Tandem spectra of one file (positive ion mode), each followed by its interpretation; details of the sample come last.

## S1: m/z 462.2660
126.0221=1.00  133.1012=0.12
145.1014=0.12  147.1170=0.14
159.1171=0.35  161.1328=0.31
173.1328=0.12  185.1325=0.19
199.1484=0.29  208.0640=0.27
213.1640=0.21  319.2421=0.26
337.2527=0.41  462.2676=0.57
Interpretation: Best ion formula, uncertain: C26H40NO4S+. Confidence 0.64. Eluted at 223 s.
Peaks: m/z 126.0221 C2H8NO3S+; m/z 133.1012 C10H13+; m/z 145.1014 C11H13+; m/z 147.1170 C11H15+; m/z 159.1171 C12H15+; m/z 161.1328 C12H17+; m/z 173.1328 C13H17+; m/z 185.1325 C14H17+; m/z 199.1484 C15H19+; m/z 208.0640 C7H14NO4S+; m/z 213.1640 C16H21+; m/z 319.2421 C24H31+; m/z 337.2527 C24H33O+; m/z 462.2676 C26H40NO4S+ (precursor)

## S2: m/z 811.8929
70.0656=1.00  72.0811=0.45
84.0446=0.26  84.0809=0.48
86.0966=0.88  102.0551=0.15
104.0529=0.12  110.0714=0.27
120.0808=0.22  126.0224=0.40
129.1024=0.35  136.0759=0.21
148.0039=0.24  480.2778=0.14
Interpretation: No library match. No confident formula. Low-mass fragments fit 136.0759 C8H10NO+, 129.1024 C6H13N2O+, 120.0808 C8H10N+, 110.0714 C5H8N3+, 102.0551 C4H8NO2+, 86.0966 C5H12N+, 84.0809 C5H10N+, 84.0446 C4H6NO+, 72.0811 C4H10N+, 70.0656 C4H8N+. Eluted at 225 s.

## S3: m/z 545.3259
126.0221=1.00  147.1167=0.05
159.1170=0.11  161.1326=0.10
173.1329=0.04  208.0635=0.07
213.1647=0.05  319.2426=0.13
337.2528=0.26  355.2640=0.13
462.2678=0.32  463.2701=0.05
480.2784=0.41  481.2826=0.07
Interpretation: Best ion formula, uncertain: C27H49N2O7S+. Confidence 0.55. Eluted at 225 s.
Peaks: m/z 126.0221 C2H8NO3S+; m/z 147.1167 C11H15+; m/z 159.1170 C12H15+; m/z 161.1326 C12H17+; m/z 173.1329 C13H17+; m/z 208.0635 C7H14NO4S+; m/z 213.1647 C16H21+; m/z 355.2640 C24H35O2+; m/z 462.2678 C26H40NO4S+; m/z 480.2784 C26H42NO5S+

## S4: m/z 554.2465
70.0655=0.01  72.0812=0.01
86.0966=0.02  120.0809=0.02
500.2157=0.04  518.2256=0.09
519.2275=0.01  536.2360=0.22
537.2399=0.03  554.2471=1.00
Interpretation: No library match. Tentative formulas, best first: C23H40NO14+ (score 0.64, explains 82%); C27H37N3NaO8+ (score 0.11, explains 82%). Top candidate: [M+H]+ of C23H39NO14. Assuming C23H40NO14+: assigned ions: 536.2360 C23H38NO13+, 518.2256 C23H36NO12+, 120.0809 C8H10N+, 86.0966 C5H12N+, 70.0655 C4H8N+. Mass differences fit H2O to 536.2360, 2 H2O to 518.2256, 3 H2O to 500.2157. Eluted at 226 s.

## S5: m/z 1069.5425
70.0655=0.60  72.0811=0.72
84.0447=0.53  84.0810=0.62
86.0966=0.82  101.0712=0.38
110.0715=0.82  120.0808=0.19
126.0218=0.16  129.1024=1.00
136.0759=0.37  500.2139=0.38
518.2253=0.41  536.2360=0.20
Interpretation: Best ion formula, uncertain: C52H90KN2O14S2+. Another ion of the same compound would help confirm this. Confidence 0.64. Eluted at 229 s.
Peaks: m/z 70.0655 C4H8N+; m/z 72.0811 C4H10N+; m/z 84.0447 C4H6NO+; m/z 84.0810 C5H10N+; m/z 86.0966 C5H12N+; m/z 101.0712 C4H9N2O+; m/z 120.0808 C8H10N+; m/z 126.0218 C2H8NO3S+; m/z 129.1024 C6H13N2O+; m/z 136.0759 C8H10NO+

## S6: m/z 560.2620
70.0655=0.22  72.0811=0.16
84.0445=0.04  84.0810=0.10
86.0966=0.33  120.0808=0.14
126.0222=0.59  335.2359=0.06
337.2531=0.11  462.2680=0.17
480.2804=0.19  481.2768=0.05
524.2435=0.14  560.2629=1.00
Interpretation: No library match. No confident formula. Low-mass fragments fit 120.0808 C8H10N+, 86.0966 C5H12N+, 84.0810 C5H10N+, 84.0445 C4H6NO+, 72.0811 C4H10N+, 70.0655 C4H8N+. Eluted at 229 s.

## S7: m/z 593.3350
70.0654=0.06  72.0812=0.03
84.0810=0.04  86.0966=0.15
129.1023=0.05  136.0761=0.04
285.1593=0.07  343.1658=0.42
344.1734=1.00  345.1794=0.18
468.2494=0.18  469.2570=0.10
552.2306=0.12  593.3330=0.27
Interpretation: Ion C33H45N4O6+, likely [M+H]+ of C33H44N4O6; structure open. Class: Tetrapyrroles and derivatives. Confidence 0.73. Eluted at 230 s.
Possible structures for C33H44N4O6 [M+H]+ (probability): CCC1=C(C)C(Cc2[nH]c(C=C3N=C(CC4NC(=O)C(C)C4CC)C(C)=C3CCC(=O)O)c(CCC(=O)O)c2C)NC1=O (in silico) 0.16; none of these 0.84
Peaks: m/z 70.0654 C4H8N+; m/z 84.0810 C5H10N+; m/z 86.0966 C5H12N+; m/z 129.1023 C6H13N2O+; m/z 285.1593 C17H21N2O2+; m/z 343.1658 C19H23N2O4+; m/z 344.1734 C19H24N2O4+•; m/z 468.2494 C26H34N3O5+; m/z 593.3330 C33H45N4O6+ (precursor)

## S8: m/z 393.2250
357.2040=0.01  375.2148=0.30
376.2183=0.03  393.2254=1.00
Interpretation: Tentatively 6-keto-PGF1a, CCCCCC(O)C=CC1C(O)CC(O)C1CC(=O)CCCCC(=O)O (C20H34O6, [M+Na]+). Class: Fatty Acyls. Confidence 0.65. Eluted at 231 s.
Possible structures for C20H34O6 [M+Na]+ (probability): 6-keto-PGF1a, CCCCCC(O)C=CC1C(O)CC(O)C1CC(=O)CCCCC(=O)O 0.65; TXB2, CCCCCC(O)C=CC1OC(O)CC(O)C1CC=CCCCC(=O)O 0.12; 19R-Hydroxy-PGE1, CC(O)CCCC(O)C=CC1C(O)CC(=O)C1CCCCCCC(=O)O 0.06; none of these 0.17
Peaks: m/z 375.2148 C20H32NaO5+; m/z 393.2254 C20H34NaO6+ (precursor)

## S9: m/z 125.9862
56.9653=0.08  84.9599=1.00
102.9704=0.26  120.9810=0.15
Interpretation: Likely calcium adduct ion: CaC3H4NO2+. Confidence 0.65. Eluted at 232 s.

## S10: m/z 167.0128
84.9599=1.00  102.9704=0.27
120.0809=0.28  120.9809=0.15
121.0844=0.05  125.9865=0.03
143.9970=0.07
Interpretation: Likely calcium adduct ion: CaC5H7N2O2+. Confidence 0.86. Eluted at 232 s.

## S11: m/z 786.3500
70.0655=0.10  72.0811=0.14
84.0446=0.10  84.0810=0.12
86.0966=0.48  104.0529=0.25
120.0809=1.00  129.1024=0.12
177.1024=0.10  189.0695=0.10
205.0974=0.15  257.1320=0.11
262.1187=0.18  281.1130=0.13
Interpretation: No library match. No confident formula. Low-mass fragments fit 129.1024 C6H13N2O+, 120.0809 C8H10N+, 86.0966 C5H12N+, 84.0810 C5H10N+, 84.0446 C4H6NO+, 72.0811 C4H10N+, 70.0655 C4H8N+. Eluted at 232 s.

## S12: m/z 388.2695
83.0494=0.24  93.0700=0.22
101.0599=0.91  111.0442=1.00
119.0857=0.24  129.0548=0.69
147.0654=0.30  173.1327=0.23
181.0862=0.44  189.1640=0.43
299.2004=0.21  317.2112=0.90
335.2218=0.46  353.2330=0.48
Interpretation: Tentatively 6-keto-PGF1a, CCCCCC(O)C=CC1C(O)CC(O)C1CC(=O)CCCCC(=O)O (C20H34O6, [M+NH4]+). Class: Fatty Acyls. Confidence 0.60. Eluted at 233 s.
Possible structures for C20H34O6 [M+NH4]+ (probability): 6-keto-PGF1a, CCCCCC(O)C=CC1C(O)CC(O)C1CC(=O)CCCCC(=O)O 0.60; CCCCCC(O)C=CC1C(O)CC2OC(C(O)CCCC(=O)O)CC21 0.05; CCCCCC=CCC(O)C=CC(O)C1CC(O)C(CCCC(=O)O)O1 0.04; none of these 0.31
Peaks: m/z 83.0494 C5H7O+; m/z 93.0700 C7H9+; m/z 101.0599 C5H9O2+; m/z 111.0442 C6H7O2+; m/z 119.0857 C9H11+; m/z 129.0548 C6H9O3+; m/z 147.0654 C6H11O4+; m/z 173.1327 C13H17+; m/z 181.0862 C10H13O3+; m/z 189.1640 C14H21+; m/z 299.2004 C20H27O2+; m/z 317.2112 C20H29O3+; m/z 335.2218 C20H31O4+; m/z 353.2330 C20H33O5+

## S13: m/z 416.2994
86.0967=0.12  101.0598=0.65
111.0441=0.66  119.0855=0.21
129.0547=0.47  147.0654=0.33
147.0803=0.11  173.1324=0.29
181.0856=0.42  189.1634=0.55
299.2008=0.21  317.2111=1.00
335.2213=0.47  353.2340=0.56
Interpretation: Ion C22H42NO6+, likely [M+NH4]+ of C22H38O6; structure open. Confidence 0.81. Eluted at 234 s.
Peaks: m/z 101.0598 C5H9O2+; m/z 111.0441 C6H7O2+; m/z 119.0855 C9H11+; m/z 129.0547 C6H9O3+; m/z 147.0654 C6H11O4+; m/z 147.0803 C10H11O+; m/z 173.1324 C13H17+; m/z 181.0856 C10H13O3+; m/z 189.1634 C14H21+; m/z 299.2008 C20H27O2+; m/z 317.2111 C20H29O3+; m/z 335.2213 C20H31O4+; m/z 353.2340 C20H33O5+

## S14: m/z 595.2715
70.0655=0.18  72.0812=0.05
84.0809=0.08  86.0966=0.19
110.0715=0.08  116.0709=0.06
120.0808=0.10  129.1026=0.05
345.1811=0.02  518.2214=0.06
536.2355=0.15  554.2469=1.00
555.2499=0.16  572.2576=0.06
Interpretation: Best ion formula, uncertain: C26H47N2O9S2+. Another ion of the same compound would help confirm this. Confidence 0.88. Eluted at 235 s.
Peaks: m/z 70.0655 C4H8N+; m/z 72.0812 C4H10N+; m/z 84.0809 C5H10N+; m/z 86.0966 C5H12N+; m/z 116.0709 C5H10NO2+; m/z 120.0808 C8H10N+; m/z 129.1026 C6H13N2O+; m/z 536.2355 C24H42NO8S2+; m/z 554.2469 C24H44NO9S2+

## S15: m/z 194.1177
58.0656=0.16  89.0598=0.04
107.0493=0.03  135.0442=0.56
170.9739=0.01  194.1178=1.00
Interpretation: Tentatively (4-carboxyphenyl)methyl-trimethylazanium, C[N+](C)(C)Cc1ccc(C(=O)O)cc1 (C11H16NO2, [M]+). Confidence 0.58. Eluted at 235 s.
Possible structures for C11H16NO2 [M]+ (probability): (4-carboxyphenyl)methyl-trimethylazanium, C[N+](C)(C)Cc1ccc(C(=O)O)cc1 0.58; (3-carboxyphenyl)methyl-trimethylazanium, C[N+](C)(C)Cc1cccc(C(=O)O)c1 0.06; none of these 0.36
Peaks: m/z 58.0656 C3H8N+; m/z 107.0493 C7H7O+; m/z 135.0442 C8H7O2+; m/z 194.1178 C11H16NO2+ (precursor)

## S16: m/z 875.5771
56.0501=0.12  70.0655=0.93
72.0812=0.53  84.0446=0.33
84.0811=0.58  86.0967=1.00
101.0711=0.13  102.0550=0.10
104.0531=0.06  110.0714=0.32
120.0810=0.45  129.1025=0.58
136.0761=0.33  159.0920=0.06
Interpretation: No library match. No confident formula. Low-mass fragments fit 159.0920 C10H11N2+, 136.0761 C8H10NO+, 129.1025 C6H13N2O+, 120.0810 C8H10N+, 110.0714 C5H8N3+, 102.0550 C4H8NO2+, 101.0711 C4H9N2O+, 86.0967 C5H12N+, 84.0811 C5H10N+, 84.0446 C4H6NO+, 72.0812 C4H10N+, 70.0655 C4H8N+, 56.0501 C3H6N+. Eluted at 238 s.

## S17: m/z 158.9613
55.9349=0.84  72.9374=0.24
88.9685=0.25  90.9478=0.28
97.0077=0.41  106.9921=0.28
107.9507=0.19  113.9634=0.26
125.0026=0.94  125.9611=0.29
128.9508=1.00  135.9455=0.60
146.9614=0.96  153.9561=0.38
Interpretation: Likely inorganic or metal-containing ion. Confidence 0.80. Eluted at 239 s.

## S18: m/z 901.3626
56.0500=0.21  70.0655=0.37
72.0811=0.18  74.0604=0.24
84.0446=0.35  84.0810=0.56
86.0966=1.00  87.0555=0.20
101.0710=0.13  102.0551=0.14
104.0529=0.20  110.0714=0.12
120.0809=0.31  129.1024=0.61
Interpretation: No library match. No confident formula. Low-mass fragments fit 129.1024 C6H13N2O+, 120.0809 C8H10N+, 110.0714 C5H8N3+, 102.0551 C4H8NO2+, 101.0710 C4H9N2O+, 87.0555 C3H7N2O+, 86.0966 C5H12N+, 84.0810 C5H10N+, 84.0446 C4H6NO+, 74.0604 C3H8NO+, 72.0811 C4H10N+, 70.0655 C4H8N+, 56.0500 C3H6N+. Eluted at 240 s.

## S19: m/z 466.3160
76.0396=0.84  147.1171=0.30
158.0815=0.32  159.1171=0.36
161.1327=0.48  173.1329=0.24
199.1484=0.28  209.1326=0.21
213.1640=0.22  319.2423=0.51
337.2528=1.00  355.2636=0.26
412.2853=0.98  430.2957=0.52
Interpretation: Tentatively glycohyocholic acid, CC(CCC(=O)NCC(=O)O)C1CCC2C3C(O)C(O)C4CC(O)CCC4(C)C3CCC12C (C26H43NO6, [M+H]+). Class: Steroids and steroid derivatives. Confidence 0.68. Eluted at 242 s.
Possible structures for C26H43NO6 [M+H]+ (probability): glycohyocholic acid, CC(CCC(=O)NCC(=O)O)C1CCC2C3C(O)C(O)C4CC(O)CCC4(C)C3CCC12C 0.68; none of these 0.32
Peaks: m/z 76.0396 C2H6NO2+; m/z 147.1171 C11H15+; m/z 158.0815 C7H12NO3+; m/z 159.1171 C12H15+; m/z 161.1327 C12H17+; m/z 173.1329 C13H17+; m/z 199.1484 C15H19+; m/z 209.1326 C16H17+; m/z 213.1640 C16H21+; m/z 319.2423 C24H31+; m/z 337.2528 C24H33O+; m/z 355.2636 C24H35O2+; m/z 412.2853 C26H38NO3+; m/z 430.2957 C26H40NO4+

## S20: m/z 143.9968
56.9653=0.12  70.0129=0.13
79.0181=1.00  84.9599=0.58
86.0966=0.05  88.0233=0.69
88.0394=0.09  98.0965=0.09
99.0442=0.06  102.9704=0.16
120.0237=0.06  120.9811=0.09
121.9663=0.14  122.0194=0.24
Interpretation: Likely inorganic or metal-containing ion. A better scan would help confirm this. Confidence 0.78. Eluted at 243 s.

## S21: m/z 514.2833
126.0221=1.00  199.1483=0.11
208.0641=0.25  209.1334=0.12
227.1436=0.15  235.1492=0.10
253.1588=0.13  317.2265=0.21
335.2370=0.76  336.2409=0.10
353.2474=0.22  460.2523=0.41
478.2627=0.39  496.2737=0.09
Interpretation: Tentatively 7-oxo-taurodeoxycholate, CC(CCC(=O)NCCS(=O)(=O)O)C1CCC2C3C(=O)CC4CC(O)CCC4(C)C3CC(O)C12C (C26H43NO7S, [M+H]+). Class: Steroids and steroid derivatives. Confidence 0.54. Eluted at 245 s.
Possible structures for C26H43NO7S [M+H]+ (probability): 7-oxo-taurodeoxycholate, CC(CCC(=O)NCCS(=O)(=O)O)C1CCC2C3C(=O)CC4CC(O)CCC4(C)C3CC(O)C12C 0.54; none of these 0.46
Peaks: m/z 126.0221 C2H8NO3S+; m/z 199.1483 C15H19+; m/z 208.0641 C7H14NO4S+; m/z 209.1334 C16H17+; m/z 227.1436 C16H19O+; m/z 235.1492 C18H19+; m/z 253.1588 C18H21O+; m/z 317.2265 C24H29+; m/z 335.2370 C24H31O+; m/z 353.2474 C24H33O2+; m/z 460.2523 C26H38NO4S+; m/z 478.2627 C26H40NO5S+; m/z 496.2737 C26H42NO6S+

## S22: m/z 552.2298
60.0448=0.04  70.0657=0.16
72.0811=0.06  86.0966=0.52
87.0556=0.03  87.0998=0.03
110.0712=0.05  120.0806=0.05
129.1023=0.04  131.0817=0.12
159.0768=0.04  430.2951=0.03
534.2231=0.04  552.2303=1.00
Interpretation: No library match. Tentative formulas, best first: C24H34N5O10+ (score 0.22, explains 73%). Low-mass fragments fit 159.0768 C6H11N2O3+, 131.0817 C5H11N2O2+, 129.1023 C6H13N2O+, 120.0806 C8H10N+, 110.0712 C5H8N3+, 87.0556 C3H7N2O+, 86.0966 C5H12N+, 72.0811 C4H10N+, 70.0657 C4H8N+, 60.0448 C2H6NO+. Eluted at 245 s.

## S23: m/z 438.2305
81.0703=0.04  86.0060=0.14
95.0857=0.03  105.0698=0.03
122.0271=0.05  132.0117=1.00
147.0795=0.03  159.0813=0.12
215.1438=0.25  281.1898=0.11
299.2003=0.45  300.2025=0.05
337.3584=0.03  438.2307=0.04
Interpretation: Ion C23H36NO5S+, likely [M+H]+ of C23H35NO5S; structure open. Confidence 0.87. Eluted at 246 s.
Peaks: m/z 81.0703 C6H9+; m/z 86.0060 C3H4NS+; m/z 122.0271 C3H8NO2S+; m/z 132.0117 C4H6NO2S+; m/z 159.0813 C11H11O+; m/z 215.1438 C15H19O+; m/z 281.1898 C20H25O+; m/z 299.2003 C20H27O2+; m/z 438.2307 C23H36NO5S+ (precursor)

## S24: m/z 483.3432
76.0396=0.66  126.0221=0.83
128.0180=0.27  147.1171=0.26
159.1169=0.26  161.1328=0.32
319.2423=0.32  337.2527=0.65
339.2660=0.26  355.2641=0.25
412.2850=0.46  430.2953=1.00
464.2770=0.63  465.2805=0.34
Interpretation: Likely glycocholic acid, CC(CCC(=O)NCC(=O)O)C1CCC2C3C(O)CC4CC(O)CCC4(C)C3CC(O)C12C or a close isomer (C26H43NO6, [M+NH4]+). Class: Steroids and steroid derivatives. Confidence 0.79. Eluted at 248 s.
Possible structures for C26H43NO6 [M+NH4]+ (probability): glycohyocholic acid, CC(CCC(=O)NCC(=O)O)C1CCC2C3C(O)C(O)C4CC(O)CCC4(C)C3CCC12C 0.15; CC(CCC(=O)NCC(=O)O)C1CCC2C3(O)CCC4CC(O)CCC4(C)C3CC(O)C12C 0.07; glycocholic acid, CC(CCC(=O)NCC(=O)O)C1CCC2C3C(O)CC4CC(O)CCC4(C)C3CC(O)C12C 0.06; CC(CCC(=O)NCC(=O)O)C1CCC2C3CC(O)C4CC(O)CCC4(C)C3CC(O)C12C 0.04; none of these 0.68
Peaks: m/z 76.0396 C2H6NO2+; m/z 147.1171 C11H15+; m/z 159.1169 C12H15+; m/z 161.1328 C12H17+; m/z 319.2423 C24H31+; m/z 337.2527 C24H33O+; m/z 339.2660 C19H35N2O3+; m/z 355.2641 C24H35O2+; m/z 412.2850 C26H38NO3+; m/z 430.2953 C26H40NO4+

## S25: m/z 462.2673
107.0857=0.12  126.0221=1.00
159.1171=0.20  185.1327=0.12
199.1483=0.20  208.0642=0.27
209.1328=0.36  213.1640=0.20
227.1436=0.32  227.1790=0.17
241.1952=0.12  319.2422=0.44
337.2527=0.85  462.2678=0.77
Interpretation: Best ion formula, uncertain: C26H40NO4S+. Confidence 0.64. Eluted at 253 s.
Peaks: m/z 107.0857 C8H11+; m/z 126.0221 C2H8NO3S+; m/z 159.1171 C12H15+; m/z 185.1327 C14H17+; m/z 199.1483 C15H19+; m/z 208.0642 C7H14NO4S+; m/z 209.1328 C16H17+; m/z 213.1640 C16H21+; m/z 227.1436 C16H19O+; m/z 227.1790 C17H23+; m/z 241.1952 C18H25+; m/z 319.2422 C24H31+; m/z 337.2527 C24H33O+; m/z 462.2678 C26H40NO4S+ (precursor)

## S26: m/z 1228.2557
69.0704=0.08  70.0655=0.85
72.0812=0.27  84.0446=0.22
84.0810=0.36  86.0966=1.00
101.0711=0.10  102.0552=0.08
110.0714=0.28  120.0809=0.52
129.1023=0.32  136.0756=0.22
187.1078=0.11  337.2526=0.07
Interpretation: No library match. No confident formula. Low-mass fragments fit 136.0756 C8H10NO+, 129.1023 C6H13N2O+, 120.0809 C8H10N+, 110.0714 C5H8N3+, 102.0552 C4H8NO2+, 101.0711 C4H9N2O+, 86.0966 C5H12N+, 84.0810 C5H10N+, 84.0446 C4H6NO+, 72.0812 C4H10N+, 70.0655 C4H8N+, 69.0704 C5H9+. Eluted at 254 s.

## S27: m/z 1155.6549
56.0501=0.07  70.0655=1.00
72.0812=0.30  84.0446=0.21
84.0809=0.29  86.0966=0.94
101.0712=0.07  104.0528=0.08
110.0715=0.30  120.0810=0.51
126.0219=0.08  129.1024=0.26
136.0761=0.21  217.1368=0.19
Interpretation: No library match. No confident formula. Low-mass fragments fit 136.0761 C8H10NO+, 129.1024 C6H13N2O+, 120.0810 C8H10N+, 110.0715 C5H8N3+, 101.0712 C4H9N2O+, 86.0966 C5H12N+, 84.0809 C5H10N+, 84.0446 C4H6NO+, 72.0812 C4H10N+, 70.0655 C4H8N+, 56.0501 C3H6N+. Eluted at 254 s.

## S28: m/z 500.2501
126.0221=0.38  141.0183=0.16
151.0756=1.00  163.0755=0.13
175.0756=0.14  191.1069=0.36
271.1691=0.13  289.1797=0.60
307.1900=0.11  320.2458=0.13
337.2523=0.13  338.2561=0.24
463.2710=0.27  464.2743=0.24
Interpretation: Ion C24H38NO10+, likely [M+NH4]+ of C24H34O10; structure open. Confidence 0.71. Eluted at 256 s.
Peaks: m/z 141.0183 C6H5O4+; m/z 151.0756 C9H11O2+; m/z 163.0755 C10H11O2+; m/z 175.0756 C11H11O2+; m/z 191.1069 C12H15O2+; m/z 271.1691 C18H23O2+; m/z 289.1797 C18H25O3+; m/z 307.1900 C18H27O4+

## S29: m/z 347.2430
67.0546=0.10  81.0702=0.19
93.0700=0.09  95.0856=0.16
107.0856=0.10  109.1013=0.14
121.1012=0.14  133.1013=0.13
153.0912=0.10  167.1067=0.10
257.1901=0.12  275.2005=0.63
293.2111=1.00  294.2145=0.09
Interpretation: Ion C18H35O6+, likely [M+H]+ of C18H34O6; structure open. Class: Fatty Acyls. Confidence 1.00. Eluted at 257 s.
Possible structures for C18H34O6 [M+H]+ (probability): Phloionic acid, O=C(O)CCCCCCCC(O)C(O)CCCCCCCC(=O)O 0.30; none of these 0.70
Peaks: m/z 67.0546 C5H7+; m/z 81.0702 C6H9+; m/z 93.0700 C7H9+; m/z 95.0856 C7H11+; m/z 107.0856 C8H11+; m/z 109.1013 C8H13+; m/z 121.1012 C9H13+; m/z 133.1013 C10H13+; m/z 153.0912 C9H13O2+; m/z 167.1067 C10H15O2+; m/z 257.1901 C18H25O+; m/z 275.2005 C18H27O2+; m/z 293.2111 C18H29O3+
